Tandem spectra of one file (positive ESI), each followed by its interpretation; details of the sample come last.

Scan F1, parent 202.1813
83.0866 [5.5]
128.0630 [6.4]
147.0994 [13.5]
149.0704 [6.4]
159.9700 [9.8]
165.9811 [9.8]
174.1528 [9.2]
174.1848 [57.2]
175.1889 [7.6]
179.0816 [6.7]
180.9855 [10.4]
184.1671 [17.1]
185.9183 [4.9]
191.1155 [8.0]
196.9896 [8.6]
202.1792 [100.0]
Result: Ion formula C11H24NO2+; adduct and structure open. This scan alone may not settle the call. Retention time: 4.4 min.

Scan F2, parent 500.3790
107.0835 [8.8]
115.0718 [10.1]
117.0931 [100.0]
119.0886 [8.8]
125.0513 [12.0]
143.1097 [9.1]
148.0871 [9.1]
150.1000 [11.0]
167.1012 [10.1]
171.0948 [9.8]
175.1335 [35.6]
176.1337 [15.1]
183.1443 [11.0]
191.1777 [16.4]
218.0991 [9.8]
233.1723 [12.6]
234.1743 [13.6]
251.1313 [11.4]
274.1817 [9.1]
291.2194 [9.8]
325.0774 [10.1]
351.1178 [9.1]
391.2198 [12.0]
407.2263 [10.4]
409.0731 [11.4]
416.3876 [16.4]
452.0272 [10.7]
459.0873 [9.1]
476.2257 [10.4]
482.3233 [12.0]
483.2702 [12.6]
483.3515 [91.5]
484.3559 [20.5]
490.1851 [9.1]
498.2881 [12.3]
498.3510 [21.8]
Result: Best ion formula, uncertain: C24H54NO9+. Some main peaks are unassigned, so the spectrum may be mixed. Retention time: 4.4 min.

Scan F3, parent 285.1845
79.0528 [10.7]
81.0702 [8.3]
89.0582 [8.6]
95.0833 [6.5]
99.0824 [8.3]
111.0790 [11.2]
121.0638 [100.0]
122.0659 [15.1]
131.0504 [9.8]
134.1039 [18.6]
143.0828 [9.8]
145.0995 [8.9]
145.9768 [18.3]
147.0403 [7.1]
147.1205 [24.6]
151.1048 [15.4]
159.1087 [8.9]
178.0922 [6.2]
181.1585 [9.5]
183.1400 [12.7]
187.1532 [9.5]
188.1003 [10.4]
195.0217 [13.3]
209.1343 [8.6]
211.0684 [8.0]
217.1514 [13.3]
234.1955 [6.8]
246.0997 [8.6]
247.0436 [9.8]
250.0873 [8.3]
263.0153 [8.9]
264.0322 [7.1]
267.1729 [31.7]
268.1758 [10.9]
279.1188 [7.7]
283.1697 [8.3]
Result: Ion formula C19H25O2+; adduct and structure open. Retention time: 4.4 min.

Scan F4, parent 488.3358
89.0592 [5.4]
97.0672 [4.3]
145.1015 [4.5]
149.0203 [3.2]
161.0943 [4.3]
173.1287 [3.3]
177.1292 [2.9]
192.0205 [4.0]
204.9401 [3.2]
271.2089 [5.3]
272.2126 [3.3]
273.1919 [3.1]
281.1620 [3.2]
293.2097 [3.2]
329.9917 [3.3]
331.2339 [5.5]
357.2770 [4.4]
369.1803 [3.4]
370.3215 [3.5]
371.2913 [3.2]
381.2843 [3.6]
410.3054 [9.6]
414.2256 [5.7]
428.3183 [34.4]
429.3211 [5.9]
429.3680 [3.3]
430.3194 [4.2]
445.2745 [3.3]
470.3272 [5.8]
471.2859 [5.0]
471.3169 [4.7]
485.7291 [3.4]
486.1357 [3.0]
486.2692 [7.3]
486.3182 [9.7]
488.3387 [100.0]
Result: Best ion formula, uncertain: C29H46NO5+. Retention time: 4.4 min.

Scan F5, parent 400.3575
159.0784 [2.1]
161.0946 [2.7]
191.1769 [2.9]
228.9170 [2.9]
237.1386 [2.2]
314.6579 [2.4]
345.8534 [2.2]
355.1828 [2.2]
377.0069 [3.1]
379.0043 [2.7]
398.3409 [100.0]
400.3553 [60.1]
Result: Ion formula C27H46NO+; adduct and structure open. This scan alone may not settle the call. Retention time: 4.5 min.

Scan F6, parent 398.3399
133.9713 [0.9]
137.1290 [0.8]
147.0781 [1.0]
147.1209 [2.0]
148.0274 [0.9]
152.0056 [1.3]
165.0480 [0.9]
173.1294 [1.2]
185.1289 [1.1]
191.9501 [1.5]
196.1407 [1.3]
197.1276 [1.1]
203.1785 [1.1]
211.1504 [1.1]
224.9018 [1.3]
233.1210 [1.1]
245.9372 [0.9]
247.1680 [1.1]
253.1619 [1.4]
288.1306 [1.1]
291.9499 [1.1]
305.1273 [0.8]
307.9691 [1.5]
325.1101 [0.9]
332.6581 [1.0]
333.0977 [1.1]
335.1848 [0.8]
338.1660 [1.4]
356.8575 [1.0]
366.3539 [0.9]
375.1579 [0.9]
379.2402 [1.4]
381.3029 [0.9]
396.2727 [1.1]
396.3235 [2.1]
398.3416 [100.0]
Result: Best ion formula, uncertain: C27H44NO+. This scan alone may not settle the call. Retention time: 4.5 min.

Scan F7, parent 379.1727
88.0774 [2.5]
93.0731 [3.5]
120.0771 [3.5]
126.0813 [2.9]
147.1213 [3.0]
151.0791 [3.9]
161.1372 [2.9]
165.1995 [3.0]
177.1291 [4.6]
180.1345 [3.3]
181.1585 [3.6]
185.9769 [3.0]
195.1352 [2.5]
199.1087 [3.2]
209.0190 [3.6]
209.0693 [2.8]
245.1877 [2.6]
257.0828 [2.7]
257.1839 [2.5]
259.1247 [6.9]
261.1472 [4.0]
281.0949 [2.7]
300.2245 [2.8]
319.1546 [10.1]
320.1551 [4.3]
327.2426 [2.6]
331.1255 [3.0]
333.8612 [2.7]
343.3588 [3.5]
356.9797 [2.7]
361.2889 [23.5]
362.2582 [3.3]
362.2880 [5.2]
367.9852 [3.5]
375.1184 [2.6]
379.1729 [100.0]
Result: Ion formula C18H28NaO7+; adduct and structure open. This scan alone may not settle the call. Retention time: 4.5 min.

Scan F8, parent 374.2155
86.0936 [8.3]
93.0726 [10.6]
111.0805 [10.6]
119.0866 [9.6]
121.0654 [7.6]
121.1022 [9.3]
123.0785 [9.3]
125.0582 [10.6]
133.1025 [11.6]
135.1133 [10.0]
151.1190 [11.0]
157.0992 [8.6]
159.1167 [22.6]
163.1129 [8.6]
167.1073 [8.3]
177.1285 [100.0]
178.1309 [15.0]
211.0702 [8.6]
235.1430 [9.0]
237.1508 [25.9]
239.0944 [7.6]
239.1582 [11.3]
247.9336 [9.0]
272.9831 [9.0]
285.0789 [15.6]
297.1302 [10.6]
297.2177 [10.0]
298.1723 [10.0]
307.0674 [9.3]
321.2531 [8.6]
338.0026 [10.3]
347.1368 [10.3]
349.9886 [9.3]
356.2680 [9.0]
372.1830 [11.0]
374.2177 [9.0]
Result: Ion formula C18H32NO7+; adduct and structure open. This scan alone may not settle the call. Retention time: 4.5 min.

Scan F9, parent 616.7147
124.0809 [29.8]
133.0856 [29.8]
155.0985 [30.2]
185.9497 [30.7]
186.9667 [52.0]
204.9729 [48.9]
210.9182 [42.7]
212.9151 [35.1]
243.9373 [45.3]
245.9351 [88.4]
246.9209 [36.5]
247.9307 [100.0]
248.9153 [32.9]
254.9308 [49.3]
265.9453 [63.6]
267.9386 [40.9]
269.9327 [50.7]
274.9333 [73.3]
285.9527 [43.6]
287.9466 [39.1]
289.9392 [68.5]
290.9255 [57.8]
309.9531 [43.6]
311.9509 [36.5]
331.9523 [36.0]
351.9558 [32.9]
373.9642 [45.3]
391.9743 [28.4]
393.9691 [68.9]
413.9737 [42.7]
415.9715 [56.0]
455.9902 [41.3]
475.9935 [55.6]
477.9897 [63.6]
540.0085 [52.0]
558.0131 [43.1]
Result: Likely inorganic or metal-containing ion. This scan alone may not settle the call. Retention time: 4.6 min.

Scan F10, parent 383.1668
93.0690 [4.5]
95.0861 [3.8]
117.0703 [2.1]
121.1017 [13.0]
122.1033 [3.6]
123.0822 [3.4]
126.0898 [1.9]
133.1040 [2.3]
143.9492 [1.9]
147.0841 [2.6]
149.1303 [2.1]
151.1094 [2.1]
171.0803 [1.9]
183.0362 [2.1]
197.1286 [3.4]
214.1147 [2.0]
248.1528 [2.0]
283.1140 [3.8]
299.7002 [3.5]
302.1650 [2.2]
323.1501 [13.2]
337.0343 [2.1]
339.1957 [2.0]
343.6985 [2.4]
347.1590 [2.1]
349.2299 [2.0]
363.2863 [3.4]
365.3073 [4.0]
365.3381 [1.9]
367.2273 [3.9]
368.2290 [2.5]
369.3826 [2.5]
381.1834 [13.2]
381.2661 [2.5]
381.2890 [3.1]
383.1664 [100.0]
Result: Best ion formula, uncertain: C17H28NaO8+. This scan alone may not settle the call. Retention time: 4.6 min.

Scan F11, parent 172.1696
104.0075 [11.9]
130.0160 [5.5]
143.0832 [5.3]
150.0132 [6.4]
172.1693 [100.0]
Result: Ion formula C10H22NO+; adduct and structure open. Retention time: 4.6 min.

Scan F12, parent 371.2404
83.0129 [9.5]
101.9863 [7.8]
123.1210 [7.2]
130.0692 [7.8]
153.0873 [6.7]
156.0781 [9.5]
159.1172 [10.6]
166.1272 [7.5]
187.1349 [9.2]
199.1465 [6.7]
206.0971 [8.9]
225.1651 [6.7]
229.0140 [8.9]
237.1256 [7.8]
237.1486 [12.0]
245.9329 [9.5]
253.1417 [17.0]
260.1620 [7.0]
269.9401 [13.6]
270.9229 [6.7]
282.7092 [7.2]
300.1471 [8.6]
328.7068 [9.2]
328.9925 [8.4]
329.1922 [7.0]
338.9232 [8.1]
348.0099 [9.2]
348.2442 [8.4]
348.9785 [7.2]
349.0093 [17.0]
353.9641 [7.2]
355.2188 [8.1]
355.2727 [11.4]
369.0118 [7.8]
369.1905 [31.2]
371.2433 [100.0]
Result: Losses from the precursor: C3H6 to 329.1922. By mass alone: 159.1172 C12H15+, 83.0129 C4H3O2+. No formula scored well. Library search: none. Retention time: 4.6 min.

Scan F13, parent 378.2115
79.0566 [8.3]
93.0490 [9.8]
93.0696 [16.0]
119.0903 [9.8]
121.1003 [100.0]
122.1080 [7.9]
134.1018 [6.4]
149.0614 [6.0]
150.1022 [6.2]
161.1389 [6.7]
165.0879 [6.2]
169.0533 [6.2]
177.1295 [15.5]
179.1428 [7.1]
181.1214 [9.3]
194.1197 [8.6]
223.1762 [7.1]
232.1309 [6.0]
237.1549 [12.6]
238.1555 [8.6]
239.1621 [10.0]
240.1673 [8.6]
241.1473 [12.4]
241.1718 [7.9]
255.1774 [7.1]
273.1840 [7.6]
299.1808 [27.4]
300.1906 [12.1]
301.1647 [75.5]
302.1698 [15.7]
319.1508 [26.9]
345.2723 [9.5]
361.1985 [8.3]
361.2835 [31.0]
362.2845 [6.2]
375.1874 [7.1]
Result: Ion formula C17H32NO8+; adduct and structure open. This scan alone may not settle the call. Retention time: 4.6 min.
Peak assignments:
  93.0696 C7H9+
  121.1003 C9H13+
  179.1428 C12H19O+
  181.1214 C11H17O2+
  301.1647 C15H25O6+ (loss of C2H7NO2)

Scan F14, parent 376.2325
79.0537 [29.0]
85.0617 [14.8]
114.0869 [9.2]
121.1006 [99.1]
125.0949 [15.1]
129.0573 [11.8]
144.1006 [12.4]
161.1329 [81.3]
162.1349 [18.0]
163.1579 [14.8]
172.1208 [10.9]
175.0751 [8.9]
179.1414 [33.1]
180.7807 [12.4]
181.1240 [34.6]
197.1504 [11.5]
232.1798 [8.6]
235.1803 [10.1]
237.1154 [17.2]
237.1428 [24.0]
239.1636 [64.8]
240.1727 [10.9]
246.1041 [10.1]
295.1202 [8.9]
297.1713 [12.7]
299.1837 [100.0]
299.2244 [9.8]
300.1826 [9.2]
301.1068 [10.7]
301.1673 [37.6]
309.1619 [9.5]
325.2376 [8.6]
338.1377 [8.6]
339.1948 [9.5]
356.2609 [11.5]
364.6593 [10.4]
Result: C18H34NO7+; most likely C18H30O7 as [M+NH4]+. No structure assigned. This scan alone may not settle the call. Retention time: 4.6 min.
Peak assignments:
  79.0537 C6H7+
  121.1006 C9H13+
  125.0949 C8H13O+
  161.1329 C12H17+
  175.0751 C11H11O2+
  239.1636 C14H23O3+
  299.1837 C16H27O5+ (loss of C2H7NO2)

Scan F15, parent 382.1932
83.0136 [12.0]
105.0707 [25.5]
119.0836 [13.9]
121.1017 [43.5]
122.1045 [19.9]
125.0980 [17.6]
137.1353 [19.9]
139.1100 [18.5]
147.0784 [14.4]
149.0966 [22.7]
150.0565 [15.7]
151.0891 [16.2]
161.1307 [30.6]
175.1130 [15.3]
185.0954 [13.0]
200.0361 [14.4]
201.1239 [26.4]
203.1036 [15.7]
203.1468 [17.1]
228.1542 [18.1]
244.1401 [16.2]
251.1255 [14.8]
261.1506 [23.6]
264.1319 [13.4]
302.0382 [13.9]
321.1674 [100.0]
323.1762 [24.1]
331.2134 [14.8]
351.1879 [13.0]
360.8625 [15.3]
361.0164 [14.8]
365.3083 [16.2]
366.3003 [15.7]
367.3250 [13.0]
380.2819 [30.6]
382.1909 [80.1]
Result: Best ion formula, uncertain: C22H25FN3O2+. This scan alone may not settle the call. Retention time: 4.6 min.

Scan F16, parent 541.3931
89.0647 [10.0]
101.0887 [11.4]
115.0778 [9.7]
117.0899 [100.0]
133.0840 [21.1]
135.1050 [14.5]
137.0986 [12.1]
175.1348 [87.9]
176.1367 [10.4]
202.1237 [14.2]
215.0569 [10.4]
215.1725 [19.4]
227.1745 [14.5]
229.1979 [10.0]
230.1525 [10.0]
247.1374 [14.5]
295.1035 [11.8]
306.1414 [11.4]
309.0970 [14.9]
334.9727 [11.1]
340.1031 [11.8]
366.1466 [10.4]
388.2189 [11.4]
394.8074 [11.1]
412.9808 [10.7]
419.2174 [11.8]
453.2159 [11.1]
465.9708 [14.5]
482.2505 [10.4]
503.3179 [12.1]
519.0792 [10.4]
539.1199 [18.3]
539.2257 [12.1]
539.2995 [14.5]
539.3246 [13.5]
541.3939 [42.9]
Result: Ion formula C27H57O10+; adduct and structure open. This scan alone may not settle the call. Some main peaks are unassigned, so the spectrum may be mixed. Retention time: 4.7 min.

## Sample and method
Organism: Homo sapiens
Instrument: maXis impact HD
Study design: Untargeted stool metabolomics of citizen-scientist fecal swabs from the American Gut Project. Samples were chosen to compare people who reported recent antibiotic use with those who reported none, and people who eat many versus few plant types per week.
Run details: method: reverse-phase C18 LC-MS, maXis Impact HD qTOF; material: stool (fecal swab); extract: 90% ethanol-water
Title: American Gut Phase 1 - Metabolomics
